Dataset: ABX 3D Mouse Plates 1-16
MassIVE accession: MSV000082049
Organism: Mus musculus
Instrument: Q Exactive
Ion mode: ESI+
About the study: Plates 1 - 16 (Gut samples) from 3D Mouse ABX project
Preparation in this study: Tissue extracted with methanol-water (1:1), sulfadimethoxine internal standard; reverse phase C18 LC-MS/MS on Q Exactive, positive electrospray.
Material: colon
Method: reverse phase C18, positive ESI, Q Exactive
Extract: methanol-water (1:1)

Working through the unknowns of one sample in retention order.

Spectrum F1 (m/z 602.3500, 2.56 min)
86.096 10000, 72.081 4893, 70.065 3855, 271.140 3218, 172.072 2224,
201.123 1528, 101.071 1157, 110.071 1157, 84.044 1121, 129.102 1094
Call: Tentative composition C26H48N7O9+.
Annotated peaks: 271.140 = C11H19N4O4+; 201.123 = C9H17N2O3+; 172.072 = C6H10N3O3+; 110.071 = C5H8N3+; 101.071 = C4H9N2O+; 86.096 = C5H12N+; 84.044 = C4H6NO+; 72.081 = C4H10N+; 70.065 = C4H8N+

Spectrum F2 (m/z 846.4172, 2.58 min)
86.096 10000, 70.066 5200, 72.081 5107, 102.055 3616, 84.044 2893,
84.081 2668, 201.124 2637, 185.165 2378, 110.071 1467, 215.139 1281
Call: Ion C35H60N9O15+, likely [M+H]+ of C35H59N9O15; structure open. This scan alone may not settle the call.
Annotated peaks: 215.139 = C10H19N2O3+; 201.124 = C9H17N2O3+; 185.165 = C10H21N2O+; 110.071 = C5H8N3+; 102.055 = C4H8NO2+; 86.096 = C5H12N+; 84.081 = C5H10N+; 84.044 = C4H6NO+; 72.081 = C4H10N+; 70.066 = C4H8N+

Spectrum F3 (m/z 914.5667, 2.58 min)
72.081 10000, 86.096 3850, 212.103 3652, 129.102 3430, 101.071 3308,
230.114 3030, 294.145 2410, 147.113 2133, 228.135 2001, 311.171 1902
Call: Tentative composition C41H76N11O12+.
Annotated peaks: 294.145 = C14H20N3O4+; 230.114 = C9H16N3O4+; 228.135 = C10H18N3O3+; 212.103 = C9H14N3O3+; 147.113 = C6H15N2O2+; 101.071 = C4H9N2O+; 86.096 = C5H12N+; 72.081 = C4H10N+

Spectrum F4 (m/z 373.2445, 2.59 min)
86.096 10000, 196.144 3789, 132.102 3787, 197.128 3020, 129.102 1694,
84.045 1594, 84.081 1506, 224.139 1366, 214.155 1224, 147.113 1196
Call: Tentatively Gln-Leu-Ile, CCC(C)C(NC(=O)C(CC(C)C)NC(=O)C(N)CCC(N)=O)C(=O)O or a related isomer (C17H32N4O5, [M+H]+).
Structure candidates for C17H32N4O5 [M+H]+, most likely first: Gln-Ile-Leu, CCC(C)C(NC(=O)C(N)CCC(N)=O)C(=O)NC(CC(C)C)C(=O)O 0.08; Gln-Leu-Ile, CCC(C)C(NC(=O)C(CC(C)C)NC(=O)C(N)CCC(N)=O)C(=O)O 0.05; Gln-Leu-Leu, CC(C)CC(NC(=O)C(CC(C)C)NC(=O)C(N)CCC(N)=O)C(=O)O 0.05; none of these 0.82
Annotated peaks: 224.139 = C11H18N3O2+; 214.155 = C10H20N3O2+; 197.128 = C10H17N2O2+; 196.144 = C10H18N3O+; 147.113 = C6H15N2O2+; 132.102 = C6H14NO2+; 86.096 = C5H12N+; 84.081 = C5H10N+; 84.045 = C4H6NO+

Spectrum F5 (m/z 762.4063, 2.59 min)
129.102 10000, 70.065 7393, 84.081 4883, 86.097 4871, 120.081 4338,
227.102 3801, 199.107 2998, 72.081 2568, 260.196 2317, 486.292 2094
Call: By mass alone: 120.081 C8H10N+, 86.097 C5H12N+, 84.081 C5H10N+, 72.081 C4H10N+, 70.065 C4H8N+. No confident formula. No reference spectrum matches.

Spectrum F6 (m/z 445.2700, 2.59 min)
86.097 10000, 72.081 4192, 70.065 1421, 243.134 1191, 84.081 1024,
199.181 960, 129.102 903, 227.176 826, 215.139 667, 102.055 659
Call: Tentative formulas, best first: C25H37N2O5+, score 0.58. Assuming C25H37N2O5+: fragment formulas: 243.134 C11H19N2O4+, 227.176 C12H23N2O2+, 215.139 C10H19N2O3+, 199.181 C11H23N2O+, 102.055 C4H8NO2+, 86.097 C5H12N+, 84.081 C5H10N+, 72.081 C4H10N+, 70.065 C4H8N+. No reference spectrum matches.

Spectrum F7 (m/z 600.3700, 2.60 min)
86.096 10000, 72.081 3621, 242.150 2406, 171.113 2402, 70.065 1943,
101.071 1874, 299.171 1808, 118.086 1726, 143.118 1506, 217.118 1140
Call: Ion C27H50N7O8+, likely [M+H]+ of C27H49N7O8; structure open.
Annotated peaks: 242.150 = C11H20N3O3+; 217.118 = C9H17N2O4+; 171.113 = C8H15N2O2+; 143.118 = C7H15N2O+; 118.086 = C5H12NO2+; 101.071 = C4H9N2O+; 86.096 = C5H12N+; 72.081 = C4H10N+; 70.065 = C4H8N+

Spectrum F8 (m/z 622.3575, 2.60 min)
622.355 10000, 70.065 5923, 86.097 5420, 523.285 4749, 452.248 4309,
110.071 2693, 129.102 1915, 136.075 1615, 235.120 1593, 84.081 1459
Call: By mass alone: 110.071 C5H8N3+, 86.097 C5H12N+, 84.081 C5H10N+, 70.065 C4H8N+. No confident formula. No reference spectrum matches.

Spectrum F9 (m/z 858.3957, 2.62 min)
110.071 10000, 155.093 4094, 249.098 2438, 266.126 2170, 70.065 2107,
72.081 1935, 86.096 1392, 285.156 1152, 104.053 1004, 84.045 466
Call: Tentative composition C35H60N11O10S2+.
Annotated peaks: 155.093 = C6H11N4O+; 110.071 = C5H8N3+; 104.053 = C4H10NS+; 86.096 = C5H12N+; 84.045 = C4H6NO+; 72.081 = C4H10N+; 70.065 = C4H8N+

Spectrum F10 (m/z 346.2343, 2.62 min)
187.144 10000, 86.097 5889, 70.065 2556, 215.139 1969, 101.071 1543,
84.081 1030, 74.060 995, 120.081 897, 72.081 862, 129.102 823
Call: Tentatively Thr-Leu-Ile, CCC(C)C(NC(=O)C(CC(C)C)NC(=O)C(N)C(C)O)C(=O)O or a related isomer (C16H31N3O5, [M+H]+). Class: Polypeptides.
Structure candidates for C16H31N3O5 [M+H]+, most likely first: Thr-Ile-Ile, CCC(C)C(NC(=O)C(NC(=O)C(N)C(C)O)C(C)CC)C(=O)O 0.18; Thr-Leu-Ile, CCC(C)C(NC(=O)C(CC(C)C)NC(=O)C(N)C(C)O)C(=O)O 0.05; Thr-Ile-Leu, CCC(C)C(NC(=O)C(N)C(C)O)C(=O)NC(CC(C)C)C(=O)O 0.04; none of these 0.73
Annotated peaks: 215.139 = C10H19N2O3+; 187.144 = C9H19N2O2+; 120.081 = C8H10N+; 101.071 = C4H9N2O+; 86.097 = C5H12N+; 84.081 = C5H10N+; 74.060 = C3H8NO+; 72.081 = C4H10N+; 70.065 = C4H8N+

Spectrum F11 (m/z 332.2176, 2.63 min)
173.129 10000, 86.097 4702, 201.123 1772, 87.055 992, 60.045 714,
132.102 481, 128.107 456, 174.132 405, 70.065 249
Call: Tentatively Ser-Ile-Leu, CCC(C)C(NC(=O)C(N)CO)C(=O)NC(CC(C)C)C(=O)O or a related isomer (C15H29N3O5, [M+H]+). Class: Carboxylic acids and derivatives.
Structure candidates for C15H29N3O5 [M+H]+, most likely first: Ser-Ile-Ile, CCC(C)C(NC(=O)C(NC(=O)C(N)CO)C(C)CC)C(=O)O 0.16; Ser-Ile-Leu, CCC(C)C(NC(=O)C(N)CO)C(=O)NC(CC(C)C)C(=O)O 0.10; Ser-Leu-Leu, CC(C)CC(NC(=O)C(CC(C)C)NC(=O)C(N)CO)C(=O)O 0.04; Ser-Leu-Ile, CCC(C)C(NC(=O)C(CC(C)C)NC(=O)C(N)CO)C(=O)O 0.04; none of these 0.66
Annotated peaks: 201.123 = C9H17N2O3+; 173.129 = C8H17N2O2+; 132.102 = C6H14NO2+; 128.107 = C7H14NO+; 87.055 = C3H7N2O+; 86.097 = C5H12N+; 60.045 = C2H6NO+

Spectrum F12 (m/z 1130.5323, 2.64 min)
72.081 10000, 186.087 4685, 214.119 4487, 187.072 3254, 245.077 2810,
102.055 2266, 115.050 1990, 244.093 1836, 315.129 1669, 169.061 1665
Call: By mass alone: 169.061 C7H9N2O3+, 115.050 C4H7N2O2+, 102.055 C4H8NO2+, 72.081 C4H10N+. No confident formula. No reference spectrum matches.

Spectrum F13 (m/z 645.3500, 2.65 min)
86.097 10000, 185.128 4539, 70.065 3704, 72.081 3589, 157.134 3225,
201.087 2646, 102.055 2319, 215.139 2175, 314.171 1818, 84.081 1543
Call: By mass alone: 157.134 C8H17N2O+, 102.055 C4H8NO2+, 86.097 C5H12N+, 84.081 C5H10N+, 72.081 C4H10N+, 70.065 C4H8N+. No confident formula. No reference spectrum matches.

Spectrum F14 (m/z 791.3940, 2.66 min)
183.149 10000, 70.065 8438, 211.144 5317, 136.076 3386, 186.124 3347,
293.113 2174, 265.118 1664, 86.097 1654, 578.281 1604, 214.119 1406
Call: Ion C36H55N8O12+, likely [M+H]+ of C36H54N8O12; structure open. Class: Polypeptides.
Annotated peaks: 578.281 = C27H40N5O9+; 293.113 = C14H17N2O5+; 265.118 = C13H17N2O4+; 214.119 = C9H16N3O3+; 211.144 = C11H19N2O2+; 186.124 = C8H16N3O2+; 183.149 = C10H19N2O+; 136.076 = C8H10NO+; 86.097 = C5H12N+; 70.065 = C4H8N+

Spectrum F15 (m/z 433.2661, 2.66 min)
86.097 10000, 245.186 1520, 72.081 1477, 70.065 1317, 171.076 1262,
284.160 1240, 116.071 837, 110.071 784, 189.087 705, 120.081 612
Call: Tentative composition C19H37N4O7+.
Annotated peaks: 284.160 = C13H22N3O4+; 245.186 = C12H25N2O3+; 189.087 = C7H13N2O4+; 171.076 = C7H11N2O3+; 120.081 = C8H10N+; 116.071 = C5H10NO2+; 110.071 = C5H8N3+; 86.097 = C5H12N+; 72.081 = C4H10N+; 70.065 = C4H8N+

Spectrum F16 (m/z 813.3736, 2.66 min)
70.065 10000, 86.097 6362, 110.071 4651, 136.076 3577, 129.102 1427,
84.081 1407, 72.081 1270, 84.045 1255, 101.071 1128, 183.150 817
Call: Ion C36H54N8NaO12+, likely [M+Na]+ of C36H54N8O12; structure open. Class: Polypeptides. Another ion of the same compound would help confirm this.
Annotated peaks: 183.150 = C10H19N2O+; 136.076 = C8H10NO+; 110.071 = C5H8N3+; 101.071 = C4H9N2O+; 86.097 = C5H12N+; 84.081 = C5H10N+; 84.045 = C4H6NO+; 72.081 = C4H10N+; 70.065 = C4H8N+

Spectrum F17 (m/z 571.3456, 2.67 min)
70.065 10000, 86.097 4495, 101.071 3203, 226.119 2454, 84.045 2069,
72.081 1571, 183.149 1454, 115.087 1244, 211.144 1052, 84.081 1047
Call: Tentative composition C26H47N6O8+.
Annotated peaks: 226.119 = C10H16N3O3+; 211.144 = C11H19N2O2+; 183.149 = C10H19N2O+; 115.087 = C5H11N2O+; 101.071 = C4H9N2O+; 86.097 = C5H12N+; 84.081 = C5H10N+; 84.045 = C4H6NO+; 72.081 = C4H10N+; 70.065 = C4H8N+

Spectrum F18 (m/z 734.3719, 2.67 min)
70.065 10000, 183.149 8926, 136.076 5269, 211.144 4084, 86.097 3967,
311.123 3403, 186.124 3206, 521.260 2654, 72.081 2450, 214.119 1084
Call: Ion C34H52N7O11+, likely [M+H]+ of C34H51N7O11; structure open.
Annotated peaks: 521.260 = C25H37N4O8+; 311.123 = C14H19N2O6+; 214.119 = C9H16N3O3+; 211.144 = C11H19N2O2+; 186.124 = C8H16N3O2+; 183.149 = C10H19N2O+; 136.076 = C8H10NO+; 86.097 = C5H12N+; 72.081 = C4H10N+; 70.065 = C4H8N+

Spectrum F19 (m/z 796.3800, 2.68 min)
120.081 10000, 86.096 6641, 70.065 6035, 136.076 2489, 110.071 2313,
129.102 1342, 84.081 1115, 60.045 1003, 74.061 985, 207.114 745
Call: By mass alone: 136.076 C8H10NO+, 120.081 C8H10N+, 110.071 C5H8N3+, 86.096 C5H12N+, 84.081 C5H10N+, 74.061 C3H8NO+, 70.065 C4H8N+, 60.045 C2H6NO+. No confident formula. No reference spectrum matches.

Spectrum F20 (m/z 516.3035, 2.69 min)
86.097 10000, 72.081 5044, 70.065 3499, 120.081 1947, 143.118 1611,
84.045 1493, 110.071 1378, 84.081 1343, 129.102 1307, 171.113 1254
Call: Ion C23H42N5O8+, likely [M+H]+ of C23H41N5O8; structure open.
Annotated peaks: 171.113 = C8H15N2O2+; 143.118 = C7H15N2O+; 120.081 = C8H10N+; 110.071 = C5H8N3+; 86.097 = C5H12N+; 84.081 = C5H10N+; 84.045 = C4H6NO+; 72.081 = C4H10N+; 70.065 = C4H8N+

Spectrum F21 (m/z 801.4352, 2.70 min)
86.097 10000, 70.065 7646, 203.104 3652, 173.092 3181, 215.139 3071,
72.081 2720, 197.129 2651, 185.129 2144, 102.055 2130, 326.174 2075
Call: By mass alone: 173.092 C7H13N2O3+, 102.055 C4H8NO2+, 86.097 C5H12N+, 72.081 C4H10N+, 70.065 C4H8N+. No confident formula. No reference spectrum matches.

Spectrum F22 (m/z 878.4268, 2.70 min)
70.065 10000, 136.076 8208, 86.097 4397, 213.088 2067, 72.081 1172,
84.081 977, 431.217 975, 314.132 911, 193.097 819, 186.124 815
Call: Ion C39H60N9O14+, likely [M+H]+ of C39H59N9O14; structure open.
Annotated peaks: 193.097 = C10H13N2O2+; 186.124 = C8H16N3O2+; 136.076 = C8H10NO+; 86.097 = C5H12N+; 84.081 = C5H10N+; 72.081 = C4H10N+; 70.065 = C4H8N+

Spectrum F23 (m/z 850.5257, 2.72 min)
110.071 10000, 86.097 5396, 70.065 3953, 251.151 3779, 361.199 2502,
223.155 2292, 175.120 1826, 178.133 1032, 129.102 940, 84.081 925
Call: By mass alone: 110.071 C5H8N3+, 86.097 C5H12N+, 84.081 C5H10N+, 70.065 C4H8N+. No confident formula. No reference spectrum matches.

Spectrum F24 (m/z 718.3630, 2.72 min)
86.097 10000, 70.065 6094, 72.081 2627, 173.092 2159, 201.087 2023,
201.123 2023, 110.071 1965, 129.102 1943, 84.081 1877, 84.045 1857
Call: By mass alone: 173.092 C7H13N2O3+, 110.071 C5H8N3+, 86.097 C5H12N+, 84.081 C5H10N+, 84.045 C4H6NO+, 72.081 C4H10N+, 70.065 C4H8N+. No confident formula. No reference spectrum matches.

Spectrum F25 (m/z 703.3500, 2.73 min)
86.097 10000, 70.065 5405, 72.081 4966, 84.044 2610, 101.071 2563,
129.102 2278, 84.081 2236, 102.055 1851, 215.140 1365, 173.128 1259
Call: By mass alone: 102.055 C4H8NO2+, 101.071 C4H9N2O+, 86.097 C5H12N+, 84.081 C5H10N+, 84.044 C4H6NO+, 72.081 C4H10N+, 70.065 C4H8N+. No confident formula. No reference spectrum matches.

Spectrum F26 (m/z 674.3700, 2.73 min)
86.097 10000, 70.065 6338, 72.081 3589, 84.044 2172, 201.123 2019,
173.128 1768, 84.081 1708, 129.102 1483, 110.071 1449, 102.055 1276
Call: By mass alone: 110.071 C5H8N3+, 102.055 C4H8NO2+, 86.097 C5H12N+, 84.081 C5H10N+, 84.044 C4H6NO+, 72.081 C4H10N+, 70.065 C4H8N+. No confident formula. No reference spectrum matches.

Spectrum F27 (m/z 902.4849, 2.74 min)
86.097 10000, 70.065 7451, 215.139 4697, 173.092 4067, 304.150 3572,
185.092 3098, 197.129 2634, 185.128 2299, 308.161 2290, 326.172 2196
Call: Tentative composition C39H68N9O15+.
Annotated peaks: 304.150 = C12H22N3O6+; 215.139 = C10H19N2O3+; 197.129 = C10H17N2O2+; 185.128 = C9H17N2O2+; 185.092 = C8H13N2O3+; 173.092 = C7H13N2O3+; 86.097 = C5H12N+; 70.065 = C4H8N+

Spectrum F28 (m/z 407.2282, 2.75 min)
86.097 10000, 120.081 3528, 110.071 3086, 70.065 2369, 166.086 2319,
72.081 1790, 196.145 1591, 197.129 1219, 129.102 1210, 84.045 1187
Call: Tentatively Gln-Ile-Phe, CCC(C)C(NC(=O)C(N)CCC(N)=O)C(=O)NC(Cc1ccccc1)C(=O)O or a related isomer (C20H30N4O5, [M+H]+). Class: Polypeptides.
Structure candidates for C20H30N4O5 [M+H]+, most likely first: Gln-Ile-Phe, CCC(C)C(NC(=O)C(N)CCC(N)=O)C(=O)NC(Cc1ccccc1)C(=O)O 0.26; Gln-Leu-Phe, CC(C)CC(NC(=O)C(N)CCC(N)=O)C(=O)NC(Cc1ccccc1)C(=O)O 0.08; none of these 0.66
Annotated peaks: 197.129 = C10H17N2O2+; 196.145 = C10H18N3O+; 166.086 = C9H12NO2+; 120.081 = C8H10N+; 110.071 = C5H8N3+; 86.097 = C5H12N+; 84.045 = C4H6NO+; 72.081 = C4H10N+; 70.065 = C4H8N+

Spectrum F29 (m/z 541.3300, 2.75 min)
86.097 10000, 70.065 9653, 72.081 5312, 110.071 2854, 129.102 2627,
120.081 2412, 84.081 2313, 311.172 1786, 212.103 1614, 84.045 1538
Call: By mass alone: 120.081 C8H10N+, 110.071 C5H8N3+, 86.097 C5H12N+, 84.081 C5H10N+, 84.045 C4H6NO+, 72.081 C4H10N+, 70.065 C4H8N+. No confident formula. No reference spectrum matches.

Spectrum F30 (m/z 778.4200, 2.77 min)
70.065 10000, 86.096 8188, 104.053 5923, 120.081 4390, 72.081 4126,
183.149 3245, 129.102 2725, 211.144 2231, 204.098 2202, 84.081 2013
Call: By mass alone: 120.081 C8H10N+, 86.096 C5H12N+, 84.081 C5H10N+, 72.081 C4H10N+, 70.065 C4H8N+. No confident formula. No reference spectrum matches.

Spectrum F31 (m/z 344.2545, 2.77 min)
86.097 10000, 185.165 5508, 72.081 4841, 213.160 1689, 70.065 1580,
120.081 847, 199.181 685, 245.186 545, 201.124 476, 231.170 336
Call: Tentatively Val-Leu-Ile, CCC(C)C(NC(=O)C(CC(C)C)NC(=O)C(N)C(C)C)C(=O)O or a related isomer (C17H33N3O4, [M+H]+). Class: Polypeptides.
Structure candidates for C17H33N3O4 [M+H]+, most likely first: Val-Ile-Ile, CCC(C)C(NC(=O)C(NC(=O)C(N)C(C)C)C(C)CC)C(=O)O 0.06; Val-Ile-Leu, CCC(C)C(NC(=O)C(N)C(C)C)C(=O)NC(CC(C)C)C(=O)O 0.04; Val-Leu-Ile, CCC(C)C(NC(=O)C(CC(C)C)NC(=O)C(N)C(C)C)C(=O)O 0.03; none of these 0.87
Annotated peaks: 245.186 = C12H25N2O3+ (loss of C5H9NO); 213.160 = C11H21N2O2+; 201.124 = C9H17N2O3+; 199.181 = C11H23N2O+; 185.165 = C10H21N2O+; 120.081 = C8H10N+; 86.097 = C5H12N+; 72.081 = C4H10N+; 70.065 = C4H8N+

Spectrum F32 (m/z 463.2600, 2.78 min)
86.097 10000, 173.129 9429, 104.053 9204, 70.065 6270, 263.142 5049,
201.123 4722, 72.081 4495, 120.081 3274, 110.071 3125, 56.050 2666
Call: Ion C20H39N4O6S+, likely [M+H]+ of C20H38N4O6S; structure open. This scan alone may not settle the call.
Annotated peaks: 263.142 = C11H23N2O3S+; 201.123 = C9H17N2O3+; 173.129 = C8H17N2O2+; 120.081 = C8H10N+; 110.071 = C5H8N3+; 104.053 = C4H10NS+; 86.097 = C5H12N+; 72.081 = C4H10N+; 70.065 = C4H8N+; 56.050 = C3H6N+

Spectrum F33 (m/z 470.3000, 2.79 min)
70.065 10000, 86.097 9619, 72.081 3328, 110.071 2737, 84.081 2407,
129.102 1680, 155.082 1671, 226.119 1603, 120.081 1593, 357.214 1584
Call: By mass alone: 155.082 C7H11N2O2+, 120.081 C8H10N+, 110.071 C5H8N3+, 86.097 C5H12N+, 84.081 C5H10N+, 72.081 C4H10N+, 70.065 C4H8N+. Tentative formulas, best first: C27H40N3O4+, score 0.12. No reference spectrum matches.

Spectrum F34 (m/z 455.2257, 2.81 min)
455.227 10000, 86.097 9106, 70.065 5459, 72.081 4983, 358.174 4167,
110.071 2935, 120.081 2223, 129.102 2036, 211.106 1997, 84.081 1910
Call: Ion C22H32N4NaO5+, likely [M+Na]+ of C22H32N4O5; structure open.
Annotated peaks: 455.227 = precursor; 358.174 = C17H25N3NaO4+ (loss of C5H7NO); 211.106 = C8H16N2NaO3+; 120.081 = C8H10N+; 110.071 = C5H8N3+; 86.097 = C5H12N+; 84.081 = C5H10N+; 72.081 = C4H10N+; 70.065 = C4H8N+
